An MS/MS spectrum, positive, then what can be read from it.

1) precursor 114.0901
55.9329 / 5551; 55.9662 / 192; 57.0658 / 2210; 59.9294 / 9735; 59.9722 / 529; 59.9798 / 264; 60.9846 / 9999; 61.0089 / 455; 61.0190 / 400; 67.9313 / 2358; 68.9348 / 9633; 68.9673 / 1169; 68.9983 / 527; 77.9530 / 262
Best ion formula, uncertain: C6H12NO+. A better scan would help confirm this. Some main peaks are unassigned, so the spectrum may be mixed. Elutes at 19.5 min.

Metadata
Sample origin: Brachypodium distachyon and Pseudomonas fluorescens
MS platform: 6520 Quadrupole Time-of-Flight LC/MS
Preparation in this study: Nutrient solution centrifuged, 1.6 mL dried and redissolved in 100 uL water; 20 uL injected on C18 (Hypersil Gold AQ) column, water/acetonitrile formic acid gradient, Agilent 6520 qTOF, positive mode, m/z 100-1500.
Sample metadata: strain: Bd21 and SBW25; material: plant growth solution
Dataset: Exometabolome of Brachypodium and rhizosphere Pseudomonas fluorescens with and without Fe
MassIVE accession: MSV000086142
